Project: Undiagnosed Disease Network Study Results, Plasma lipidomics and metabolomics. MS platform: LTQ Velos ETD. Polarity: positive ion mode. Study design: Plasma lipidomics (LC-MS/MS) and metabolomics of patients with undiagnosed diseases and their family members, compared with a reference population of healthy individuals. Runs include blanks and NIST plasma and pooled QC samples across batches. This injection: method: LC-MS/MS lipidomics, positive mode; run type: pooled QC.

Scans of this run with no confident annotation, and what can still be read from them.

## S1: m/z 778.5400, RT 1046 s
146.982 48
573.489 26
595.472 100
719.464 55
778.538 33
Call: Best ion formula, uncertain: C42H78NNaO8P+. Class: Glycerophospholipids.
Peaks: m/z 146.982 C2H5NaO4P+; m/z 719.464 C39H69NaO8P+; m/z 778.538 precursor

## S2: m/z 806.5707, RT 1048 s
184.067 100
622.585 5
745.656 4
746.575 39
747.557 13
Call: Best ion formula, uncertain: C46H81NO8P+. Some main peaks are unassigned, so the spectrum may be mixed.

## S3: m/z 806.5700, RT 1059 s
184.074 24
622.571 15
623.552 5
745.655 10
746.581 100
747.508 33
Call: The ion is C46H81NO8P+.

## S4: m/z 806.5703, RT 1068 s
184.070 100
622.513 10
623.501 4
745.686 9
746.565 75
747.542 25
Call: Best ion formula, uncertain: C46H81NO8P+.

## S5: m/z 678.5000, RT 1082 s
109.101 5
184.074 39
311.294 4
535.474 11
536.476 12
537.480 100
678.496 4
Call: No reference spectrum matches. No formula scored well. Mass differences fit C2H8NO4P to 537.480. Fragments with one fitting formula: 109.101 C8H13+.

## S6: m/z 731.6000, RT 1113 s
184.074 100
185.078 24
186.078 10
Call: A weak lead: SM 36:2;O2, C41H81N2O6P, [M+H]+. What was isolated is the M+2 isotope of that ion.

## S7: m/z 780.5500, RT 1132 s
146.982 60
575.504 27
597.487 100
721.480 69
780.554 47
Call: Ion C42H80NNaO8P+, likely [M+Na]+ of C42H80NO8P; structure open. Class: Glycerophospholipids.
Peaks: m/z 146.982 C2H5NaO4P+; m/z 721.480 C39H71NaO8P+; m/z 780.554 precursor

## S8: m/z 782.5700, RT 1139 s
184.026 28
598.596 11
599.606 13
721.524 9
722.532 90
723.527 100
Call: Best ion formula, uncertain: C44H81NO8P+.

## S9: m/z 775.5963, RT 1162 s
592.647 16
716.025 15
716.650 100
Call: Best ion formula, uncertain: C42H84N2O8P+. This scan alone may not settle the call. Some main peaks are unassigned, so the spectrum may be mixed.

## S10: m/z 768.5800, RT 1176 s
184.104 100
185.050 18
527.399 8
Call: Best ion formula, uncertain: C44H81NO7P+. What was isolated is the M+2 isotope of that ion.

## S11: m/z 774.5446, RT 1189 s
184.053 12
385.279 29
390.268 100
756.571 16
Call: Best ion formula, uncertain: C45H77NO7P+. This scan alone may not settle the call.
Peaks: m/z 385.279 C28H35N+•

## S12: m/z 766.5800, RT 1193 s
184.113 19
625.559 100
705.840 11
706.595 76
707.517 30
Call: A weak lead: PC 36:3, C44H82NO8P, [M+H-H2O]+. This scan alone may not settle the call.
Peaks: m/z 184.113 C13H14N+; m/z 625.559 C42H73O3+

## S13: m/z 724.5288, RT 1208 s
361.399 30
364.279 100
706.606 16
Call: A weak lead: PE 36:3, C41H76NO8P, [M+H-H2O]+. This scan alone may not settle the call.

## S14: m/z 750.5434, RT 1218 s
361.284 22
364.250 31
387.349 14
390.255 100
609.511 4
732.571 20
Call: Best ion formula, uncertain: C43H77NO7P+. This scan alone may not settle the call.
Peaks: m/z 364.250 C21H34NO4+; m/z 387.349 C23H47O4+

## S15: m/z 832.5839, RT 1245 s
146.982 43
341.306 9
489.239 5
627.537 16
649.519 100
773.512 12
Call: A weak lead: PC 38:4, C46H84NO8P, [M+Na]+.
Peaks: m/z 146.982 C2H5NaO4P+; m/z 341.306 C21H41O3+; m/z 489.239 C25H39NaO6P+; m/z 773.512 C43H75NaO8P+

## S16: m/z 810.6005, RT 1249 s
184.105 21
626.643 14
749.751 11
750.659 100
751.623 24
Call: Best ion formula, uncertain: C46H85NO8P+. Some main peaks are unassigned, so the spectrum may be mixed.

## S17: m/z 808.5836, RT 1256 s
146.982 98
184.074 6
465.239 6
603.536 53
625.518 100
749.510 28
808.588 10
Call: Best ion formula, uncertain: C44H84NNaO8P+. Class: Glycerophospholipids.
Peaks: m/z 146.982 C2H5NaO4P+; m/z 465.239 C23H39NaO6P+; m/z 749.510 C41H75NaO8P+; m/z 808.588 precursor

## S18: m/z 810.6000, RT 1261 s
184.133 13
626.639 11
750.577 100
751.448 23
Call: The ion is C46H85NO8P+. This scan alone may not settle the call.

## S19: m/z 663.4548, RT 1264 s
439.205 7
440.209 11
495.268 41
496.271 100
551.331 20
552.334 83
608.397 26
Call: [M+H]+ of C42H63O4P, probably Tris(2,4-di-tert-butylphenyl)phosphate, CC(C)(C)c1ccc(OP(=O)(Oc2ccc(C(C)(C)C)cc2C(C)(C)C)Oc2ccc(C(C)(C)C)cc2C(C)(C)C)c(C(C)(C)C)c1.
